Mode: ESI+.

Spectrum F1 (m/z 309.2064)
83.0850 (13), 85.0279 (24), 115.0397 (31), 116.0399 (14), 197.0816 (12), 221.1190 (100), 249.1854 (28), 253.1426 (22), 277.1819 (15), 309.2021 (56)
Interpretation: Losses from the precursor: C4H8 to 253.1426, C2H4O2 to 249.1854. Low-mass fragments fit 85.0279 C4H5O2+, 83.0850 C6H11+. Observed at 434 s.

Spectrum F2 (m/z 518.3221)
86.0954 (8, C5H12N+), 104.1064 (63, C5H14NO+), 146.9812 (15, C2H5NaO4P+), 184.0733 (15), 313.2744 (15, C22H35N+•), 459.2478 (72, C21H41NaO7P+ loss of C3H9N), 460.2521 (16), 515.3135 (33), 515.8148 (23), 518.3220 (100, C24H50NNaO7P+ precursor)
Interpretation: Tentatively the lipid LPC 16:0 (C24H50NO7P, [M+Na]+). Observed at 435 s.

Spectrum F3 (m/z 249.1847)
110.0594 (1), 132.8660 (1), 134.9807 (1), 137.0605 (4), 175.1153 (1), 190.1642 (1), 193.1220 (43, C12H17O2+ loss of C4H8), 194.1266 (5), 219.8760 (1), 249.1852 (100, C16H25O2+ precursor)
Interpretation: Tentatively 3',5'-Bis(tert-butyl)-4'-hydroxyacetophenone, CC(=O)c1cc(C(C)(C)C)c(O)c(C(C)(C)C)c1 (C16H24O2, [M+H]+). A better scan would help confirm this. Observed at 435 s.
Possible structures for C16H24O2 [M+H]+ (probability): 3',5'-Bis(tert-butyl)-4'-hydroxyacetophenone, CC(=O)c1cc(C(C)(C)C)c(O)c(C(C)(C)C)c1: 62%; not listed: 38%

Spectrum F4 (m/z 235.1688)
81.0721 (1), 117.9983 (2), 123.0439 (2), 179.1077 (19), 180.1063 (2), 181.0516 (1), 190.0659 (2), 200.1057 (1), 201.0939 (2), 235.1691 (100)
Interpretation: Ion formula C15H23O2+; adduct and structure open. A better scan would help confirm this. Observed at 435 s.

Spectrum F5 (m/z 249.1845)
133.0626 (1), 137.0600 (8, C8H9O2+), 170.0905 (1), 175.1151 (1), 193.1219 (36, C12H17O2+ loss of C4H8), 194.1241 (3), 195.1167 (1), 220.9302 (1), 249.1853 (100, C16H25O2+ precursor)
Interpretation: Likely formula C16H24O2 ([M+H]+, ion C16H25O2+). A better scan would help confirm this. Observed at 438 s.
Possible structures for C16H24O2 [M+H]+ (probability): 3',5'-Bis(tert-butyl)-4'-hydroxyacetophenone, CC(=O)c1cc(C(C)(C)C)c(O)c(C(C)(C)C)c1: 39%; 1-(3,5-dibutyl-4-hydroxyphenyl)ethanone, CCCCc1cc(C(C)=O)cc(CCCC)c1O: 3%; not listed: 58%

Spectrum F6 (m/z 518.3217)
86.0958 (7, C5H12N+), 104.1064 (56, C5H14NO+), 146.9812 (11, C2H5NaO4P+), 313.2737 (11), 459.2480 (64, C21H41NaO7P+ loss of C3H9N), 460.2522 (14), 515.3133 (29), 515.8156 (23), 516.3163 (6), 518.3220 (100, C24H50NNaO7P+ precursor)
Interpretation: Tentatively the lipid LPC 16:0 (C24H50NO7P, [M+Na]+). Observed at 438 s.

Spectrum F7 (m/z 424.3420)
83.0842 (1, C6H11+), 85.0278 (23, C4H5O2+), 86.0305 (2), 95.0843 (1, C7H11+), 97.0987 (1), 123.1205 (1), 144.1005 (3, C7H14NO2+), 147.1158 (2, C11H15+), 189.1640 (2), 424.3421 (100, C25H46NO4+ precursor)
Interpretation: Ion formula C25H46NO4+; adduct and structure open. A better scan would help confirm this. Observed at 440 s.

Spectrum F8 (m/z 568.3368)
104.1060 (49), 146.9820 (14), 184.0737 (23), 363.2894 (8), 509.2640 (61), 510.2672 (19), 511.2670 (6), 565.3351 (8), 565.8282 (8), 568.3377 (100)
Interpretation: Tentative composition C28H52NNaO7P+. Observed at 441 s.

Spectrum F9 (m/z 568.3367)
86.0956 (15, C5H12N+), 104.1057 (48, C5H14NO+), 140.0658 (7), 146.9795 (20), 184.0720 (51), 240.0976 (9), 509.2638 (44, C25H43NaO7P+ loss of C3H9N), 565.3315 (13), 565.8255 (7), 568.3362 (100, C28H52NNaO7P+ precursor)
Interpretation: Tentative composition C28H52NNaO7P+. Observed at 442 s.

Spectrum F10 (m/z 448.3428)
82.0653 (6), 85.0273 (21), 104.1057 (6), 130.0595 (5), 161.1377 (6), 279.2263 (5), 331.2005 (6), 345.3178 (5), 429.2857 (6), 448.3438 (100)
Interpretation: Low-mass fragments fit 82.0653 C5H8N+. Observed at 442 s.

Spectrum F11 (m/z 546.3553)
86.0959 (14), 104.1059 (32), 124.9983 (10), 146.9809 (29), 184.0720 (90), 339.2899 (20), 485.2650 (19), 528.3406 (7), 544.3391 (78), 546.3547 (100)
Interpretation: Tentatively the lipid LPC 20:3 (C28H52NO7P, [M+H]+). Observed at 443 s.

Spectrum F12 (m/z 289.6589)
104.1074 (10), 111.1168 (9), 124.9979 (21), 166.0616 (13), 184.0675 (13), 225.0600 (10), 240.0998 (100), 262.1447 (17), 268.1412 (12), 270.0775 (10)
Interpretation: No confident match or formula. Observed at 443 s.

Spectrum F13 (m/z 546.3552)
86.0968 (9, C5H12N+), 104.1065 (33, C5H14NO+), 124.9987 (16, C2H6O4P+), 146.9816 (21), 184.0734 (100, C5H15NO4P+), 185.0758 (6), 339.2902 (10), 485.2634 (11), 544.3383 (62), 546.3552 (92, C28H53NO7P+ precursor)
Interpretation: Tentatively the lipid LPC 20:3 (C28H52NO7P, [M+H]+). Observed at 444 s.

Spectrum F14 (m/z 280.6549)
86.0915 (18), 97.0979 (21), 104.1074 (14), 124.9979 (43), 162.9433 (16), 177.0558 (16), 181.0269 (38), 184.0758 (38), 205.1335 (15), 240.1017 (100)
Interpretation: Likely inorganic or metal-containing ion. A better scan would help confirm this. Observed at 444 s.

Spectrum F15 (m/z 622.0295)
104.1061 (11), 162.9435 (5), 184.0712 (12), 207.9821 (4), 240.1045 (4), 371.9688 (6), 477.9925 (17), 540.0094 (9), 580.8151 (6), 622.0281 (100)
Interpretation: Low-mass fragments fit 104.1061 C5H14NO+. Commonly read as 104.1061 (choline), though other structures fit. Observed at 444 s.

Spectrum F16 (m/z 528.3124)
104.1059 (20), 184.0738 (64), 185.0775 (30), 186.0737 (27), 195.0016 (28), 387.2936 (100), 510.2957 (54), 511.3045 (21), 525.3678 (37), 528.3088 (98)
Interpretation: Losses from the precursor: C2H8NO4P to 387.2936. Low-mass fragments fit 104.1059 C5H14NO+. Commonly read as 104.1059 (choline), though other structures fit. Observed at 444 s.

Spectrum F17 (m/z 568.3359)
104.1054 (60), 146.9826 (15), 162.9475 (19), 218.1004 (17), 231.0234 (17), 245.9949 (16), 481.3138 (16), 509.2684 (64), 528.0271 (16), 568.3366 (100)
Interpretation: Tentative composition C28H52NNaO7P+. A better scan would help confirm this. Observed at 444 s.

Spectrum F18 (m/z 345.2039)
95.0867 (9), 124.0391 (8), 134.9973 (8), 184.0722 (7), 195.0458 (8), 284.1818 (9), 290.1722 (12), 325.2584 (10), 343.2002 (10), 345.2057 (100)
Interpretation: Low-mass fragments fit 124.0391 C6H6NO2+. Observed at 445 s.

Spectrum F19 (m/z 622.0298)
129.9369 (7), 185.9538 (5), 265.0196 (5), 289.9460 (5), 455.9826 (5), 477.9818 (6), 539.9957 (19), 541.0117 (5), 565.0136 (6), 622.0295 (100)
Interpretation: Unassigned. Observed at 447 s.

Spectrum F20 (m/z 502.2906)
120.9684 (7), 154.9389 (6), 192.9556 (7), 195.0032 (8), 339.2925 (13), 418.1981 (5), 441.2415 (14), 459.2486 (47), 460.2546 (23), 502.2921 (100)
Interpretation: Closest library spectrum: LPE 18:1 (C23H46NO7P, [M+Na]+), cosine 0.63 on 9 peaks; too weak to name it. Observed at 448 s.

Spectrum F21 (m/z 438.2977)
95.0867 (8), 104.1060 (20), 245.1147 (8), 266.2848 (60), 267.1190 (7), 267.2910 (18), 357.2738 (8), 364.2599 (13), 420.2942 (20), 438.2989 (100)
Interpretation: Low-mass fragments fit 104.1060 C5H14NO+. Commonly read as 104.1060 (choline), though other structures fit. Observed at 449 s.

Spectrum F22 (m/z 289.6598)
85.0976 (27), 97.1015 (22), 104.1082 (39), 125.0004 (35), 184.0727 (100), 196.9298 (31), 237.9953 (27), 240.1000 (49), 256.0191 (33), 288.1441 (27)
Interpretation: Not annotated. Observed at 451 s.

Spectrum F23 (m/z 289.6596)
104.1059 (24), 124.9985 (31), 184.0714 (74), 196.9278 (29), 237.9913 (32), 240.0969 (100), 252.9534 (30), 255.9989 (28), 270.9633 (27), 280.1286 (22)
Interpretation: Unassigned. Observed at 452 s.

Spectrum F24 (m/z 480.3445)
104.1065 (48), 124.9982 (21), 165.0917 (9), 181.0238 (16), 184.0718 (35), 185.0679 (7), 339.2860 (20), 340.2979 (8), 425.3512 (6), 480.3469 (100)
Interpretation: Low-mass fragments fit 104.1065 C5H14NO+. Commonly read as 104.1065 (choline), though other structures fit. Observed at 456 s.

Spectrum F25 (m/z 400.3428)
85.0276 (35, C4H5O2+), 87.0349 (2), 95.0844 (3, C7H11+), 123.1174 (2), 129.0800 (1), 144.0994 (1), 203.1120 (2), 341.2667 (6, C20H37O4+ loss of C3H9N), 398.2876 (3), 400.3427 (100, C23H46NO4+ precursor)
Interpretation: Ion formula C23H46NO4+; adduct and structure open. Class: Fatty Acyls. A better scan would help confirm this. Observed at 458 s.

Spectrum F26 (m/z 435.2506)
95.0849 (15, C7H11+), 97.0996 (13), 155.0098 (61, C3H8O5P+), 173.0180 (16), 245.2233 (13), 263.2353 (60, C18H31O+), 337.2729 (100, C21H37O3+ loss of H3PO4), 338.2816 (34), 339.2742 (12), 417.2380 (18, C21H38O6P+ loss of H2O)
Interpretation: Likely the lipid LPA 18:2 (C21H39O7P, [M+H]+). Observed at 458 s.

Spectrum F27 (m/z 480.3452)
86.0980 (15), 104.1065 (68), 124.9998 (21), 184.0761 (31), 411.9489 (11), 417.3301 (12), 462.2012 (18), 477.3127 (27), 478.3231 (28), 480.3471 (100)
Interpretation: Low-mass fragments fit 104.1065 C5H14NO+. Commonly read as 104.1065 (choline), though other structures fit. Observed at 458 s.

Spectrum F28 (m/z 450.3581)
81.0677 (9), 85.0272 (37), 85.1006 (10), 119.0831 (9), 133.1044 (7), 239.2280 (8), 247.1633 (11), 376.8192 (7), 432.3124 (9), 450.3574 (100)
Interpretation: Tentative composition C27H48NO4+. Observed at 460 s.

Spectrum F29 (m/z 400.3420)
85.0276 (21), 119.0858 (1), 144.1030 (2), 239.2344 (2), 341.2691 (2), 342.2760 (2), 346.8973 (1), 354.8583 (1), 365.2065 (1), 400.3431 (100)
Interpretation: Low-mass fragments fit 85.0276 C4H5O2+. Candidate ion formulas, none certain: C23H46NO4+ (score 0.57, explains 39%). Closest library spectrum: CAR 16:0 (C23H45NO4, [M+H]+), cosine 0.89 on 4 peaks; too weak to name it. Observed at 461 s.

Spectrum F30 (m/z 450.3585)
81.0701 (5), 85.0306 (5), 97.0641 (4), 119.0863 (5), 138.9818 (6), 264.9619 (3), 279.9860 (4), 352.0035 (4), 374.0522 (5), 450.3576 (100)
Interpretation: Ion formula C27H48NO4+; adduct and structure open. A better scan would help confirm this. Observed at 462 s.

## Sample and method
Organism or sample type: Homo sapiens
Acquired on: maXis 4G
Preparation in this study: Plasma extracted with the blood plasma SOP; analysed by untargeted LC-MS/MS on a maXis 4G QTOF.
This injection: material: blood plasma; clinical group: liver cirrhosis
Project: Nobel twin study blood plasma
Keywords: blood, serum, twins, NAFLD, Cirrhosis
